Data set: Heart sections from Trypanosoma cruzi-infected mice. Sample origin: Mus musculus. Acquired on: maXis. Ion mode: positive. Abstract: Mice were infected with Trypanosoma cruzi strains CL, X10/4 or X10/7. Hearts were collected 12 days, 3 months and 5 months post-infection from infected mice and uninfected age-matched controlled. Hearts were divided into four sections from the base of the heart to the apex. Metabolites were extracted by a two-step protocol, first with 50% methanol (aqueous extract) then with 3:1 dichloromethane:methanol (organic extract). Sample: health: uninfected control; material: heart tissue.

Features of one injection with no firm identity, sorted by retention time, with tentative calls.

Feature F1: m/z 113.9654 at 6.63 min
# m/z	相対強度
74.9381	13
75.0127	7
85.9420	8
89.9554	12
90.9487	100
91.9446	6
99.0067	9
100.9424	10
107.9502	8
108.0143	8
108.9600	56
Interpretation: Reads as iron adduct ion (FeC2H4NO+).

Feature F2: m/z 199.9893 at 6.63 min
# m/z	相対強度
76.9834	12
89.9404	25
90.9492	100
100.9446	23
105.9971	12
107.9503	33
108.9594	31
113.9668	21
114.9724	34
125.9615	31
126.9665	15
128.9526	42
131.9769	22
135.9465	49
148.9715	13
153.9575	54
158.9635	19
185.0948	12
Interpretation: Reads as inorganic or metal-containing ion.

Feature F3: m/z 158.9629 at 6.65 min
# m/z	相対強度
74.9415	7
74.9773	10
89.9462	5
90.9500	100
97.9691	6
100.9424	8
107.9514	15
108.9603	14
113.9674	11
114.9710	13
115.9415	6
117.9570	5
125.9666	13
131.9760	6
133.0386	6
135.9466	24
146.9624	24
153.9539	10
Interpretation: Reads as inorganic or metal-containing ion. A better scan would help confirm this.

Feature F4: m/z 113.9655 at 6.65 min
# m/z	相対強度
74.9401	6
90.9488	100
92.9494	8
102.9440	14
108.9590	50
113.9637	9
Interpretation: Reads as iron adduct ion (FeC2H4NO+). A better scan would help confirm this.

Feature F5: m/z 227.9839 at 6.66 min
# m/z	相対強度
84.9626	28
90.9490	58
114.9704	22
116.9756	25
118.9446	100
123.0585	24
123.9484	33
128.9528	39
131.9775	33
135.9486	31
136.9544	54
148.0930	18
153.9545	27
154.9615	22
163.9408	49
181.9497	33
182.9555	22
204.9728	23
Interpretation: Reads as inorganic or metal-containing ion.

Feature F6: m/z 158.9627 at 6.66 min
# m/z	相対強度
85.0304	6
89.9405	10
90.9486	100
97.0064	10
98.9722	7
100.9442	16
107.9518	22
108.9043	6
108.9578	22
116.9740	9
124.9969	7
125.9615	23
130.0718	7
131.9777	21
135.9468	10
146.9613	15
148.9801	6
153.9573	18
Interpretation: Reads as inorganic or metal-containing ion.

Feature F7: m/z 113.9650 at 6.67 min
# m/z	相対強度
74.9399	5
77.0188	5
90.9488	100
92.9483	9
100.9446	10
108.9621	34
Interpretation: Reads as iron adduct ion (FeC2H4NO+). A better scan would help confirm this.

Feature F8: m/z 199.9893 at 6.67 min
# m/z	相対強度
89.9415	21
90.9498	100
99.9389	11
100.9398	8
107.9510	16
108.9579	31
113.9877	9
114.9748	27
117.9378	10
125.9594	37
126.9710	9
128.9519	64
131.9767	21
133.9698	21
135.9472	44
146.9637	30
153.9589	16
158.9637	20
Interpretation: Reads as inorganic or metal-containing ion. A better scan would help confirm this.

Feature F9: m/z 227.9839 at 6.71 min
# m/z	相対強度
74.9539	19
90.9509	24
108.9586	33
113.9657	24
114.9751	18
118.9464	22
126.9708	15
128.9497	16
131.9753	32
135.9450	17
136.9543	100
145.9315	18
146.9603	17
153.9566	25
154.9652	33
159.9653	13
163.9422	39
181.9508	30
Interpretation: Reads as inorganic or metal-containing ion. A better scan would help confirm this.

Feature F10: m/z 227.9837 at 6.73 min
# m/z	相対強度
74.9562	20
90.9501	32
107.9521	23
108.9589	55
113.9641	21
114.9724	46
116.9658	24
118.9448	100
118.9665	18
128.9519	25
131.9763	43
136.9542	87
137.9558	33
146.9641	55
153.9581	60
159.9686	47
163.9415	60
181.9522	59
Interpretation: Reads as inorganic or metal-containing ion.

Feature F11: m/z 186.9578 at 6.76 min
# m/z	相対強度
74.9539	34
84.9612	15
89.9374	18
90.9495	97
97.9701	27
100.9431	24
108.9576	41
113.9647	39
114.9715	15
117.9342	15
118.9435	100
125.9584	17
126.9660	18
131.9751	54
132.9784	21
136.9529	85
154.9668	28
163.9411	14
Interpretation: Reads as inorganic or metal-containing ion.

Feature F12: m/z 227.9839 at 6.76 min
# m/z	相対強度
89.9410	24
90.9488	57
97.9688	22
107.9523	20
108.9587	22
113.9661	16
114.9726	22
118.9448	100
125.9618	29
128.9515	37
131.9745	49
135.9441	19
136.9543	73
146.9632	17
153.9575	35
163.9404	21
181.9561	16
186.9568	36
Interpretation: Reads as inorganic or metal-containing ion.

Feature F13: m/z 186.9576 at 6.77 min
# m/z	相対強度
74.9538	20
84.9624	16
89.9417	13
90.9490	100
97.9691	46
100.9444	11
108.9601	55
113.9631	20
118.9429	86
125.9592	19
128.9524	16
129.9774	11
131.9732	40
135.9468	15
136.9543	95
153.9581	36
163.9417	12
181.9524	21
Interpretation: Reads as inorganic or metal-containing ion.

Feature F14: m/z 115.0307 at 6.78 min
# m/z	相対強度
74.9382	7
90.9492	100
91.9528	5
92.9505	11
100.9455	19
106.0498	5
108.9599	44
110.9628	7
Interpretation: Reads as inorganic or metal-containing ion.

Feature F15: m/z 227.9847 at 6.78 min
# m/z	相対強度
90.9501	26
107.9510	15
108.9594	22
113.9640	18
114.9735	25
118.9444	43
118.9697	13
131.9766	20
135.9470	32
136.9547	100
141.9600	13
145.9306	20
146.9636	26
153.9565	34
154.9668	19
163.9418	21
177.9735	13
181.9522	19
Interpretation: Reads as inorganic or metal-containing ion. A better scan would help confirm this.

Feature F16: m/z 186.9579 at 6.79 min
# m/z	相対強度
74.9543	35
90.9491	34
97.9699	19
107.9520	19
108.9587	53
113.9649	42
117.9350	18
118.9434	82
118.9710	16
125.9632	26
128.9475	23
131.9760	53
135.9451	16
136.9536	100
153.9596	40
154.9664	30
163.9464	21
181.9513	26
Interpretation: Reads as inorganic or metal-containing ion.

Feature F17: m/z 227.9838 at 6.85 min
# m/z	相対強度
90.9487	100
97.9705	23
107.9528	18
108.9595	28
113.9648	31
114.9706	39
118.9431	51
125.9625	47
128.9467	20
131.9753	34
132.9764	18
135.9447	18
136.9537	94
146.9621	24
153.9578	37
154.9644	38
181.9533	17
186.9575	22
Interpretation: Reads as inorganic or metal-containing ion.

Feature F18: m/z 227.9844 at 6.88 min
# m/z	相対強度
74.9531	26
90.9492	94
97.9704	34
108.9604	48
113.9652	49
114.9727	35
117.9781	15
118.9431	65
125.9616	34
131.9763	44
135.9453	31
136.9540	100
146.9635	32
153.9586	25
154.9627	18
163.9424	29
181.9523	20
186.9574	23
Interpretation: Reads as inorganic or metal-containing ion.

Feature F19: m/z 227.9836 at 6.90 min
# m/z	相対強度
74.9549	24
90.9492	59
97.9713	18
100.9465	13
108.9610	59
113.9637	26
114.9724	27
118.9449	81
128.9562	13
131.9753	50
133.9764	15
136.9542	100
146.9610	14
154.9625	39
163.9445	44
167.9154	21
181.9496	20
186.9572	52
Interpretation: Reads as inorganic or metal-containing ion. A better scan would help confirm this.

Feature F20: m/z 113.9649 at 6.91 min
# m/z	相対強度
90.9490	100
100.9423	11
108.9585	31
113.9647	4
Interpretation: Reads as iron adduct ion (FeC2H4NO+).

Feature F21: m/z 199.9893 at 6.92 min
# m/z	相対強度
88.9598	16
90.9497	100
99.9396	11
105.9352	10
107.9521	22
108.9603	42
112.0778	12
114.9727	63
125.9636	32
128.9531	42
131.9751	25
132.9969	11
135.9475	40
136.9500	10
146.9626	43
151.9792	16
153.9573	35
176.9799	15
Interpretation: Reads as inorganic or metal-containing ion. A better scan would help confirm this.

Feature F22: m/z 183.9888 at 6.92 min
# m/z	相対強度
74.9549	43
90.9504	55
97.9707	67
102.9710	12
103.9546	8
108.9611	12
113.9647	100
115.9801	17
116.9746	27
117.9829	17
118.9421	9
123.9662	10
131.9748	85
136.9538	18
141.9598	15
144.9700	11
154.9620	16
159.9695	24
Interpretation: Reads as inorganic or metal-containing ion.

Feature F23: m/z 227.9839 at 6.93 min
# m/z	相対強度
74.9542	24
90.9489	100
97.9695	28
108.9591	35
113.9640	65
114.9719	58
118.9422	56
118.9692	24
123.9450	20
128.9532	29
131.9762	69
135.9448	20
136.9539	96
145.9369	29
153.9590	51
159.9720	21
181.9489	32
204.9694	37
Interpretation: Reads as inorganic or metal-containing ion.

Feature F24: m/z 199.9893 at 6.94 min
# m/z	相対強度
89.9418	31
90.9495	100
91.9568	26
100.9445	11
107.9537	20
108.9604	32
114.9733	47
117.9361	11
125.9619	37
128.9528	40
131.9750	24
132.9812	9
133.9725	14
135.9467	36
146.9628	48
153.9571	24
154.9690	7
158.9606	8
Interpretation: Reads as inorganic or metal-containing ion.

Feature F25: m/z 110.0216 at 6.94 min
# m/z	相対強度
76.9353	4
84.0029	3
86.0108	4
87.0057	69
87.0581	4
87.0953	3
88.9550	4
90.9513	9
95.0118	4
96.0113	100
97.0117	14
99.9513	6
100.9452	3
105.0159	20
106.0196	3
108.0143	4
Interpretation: Reads as magnesium adduct ion (MgC2H4N3O+). A better scan would help confirm this.
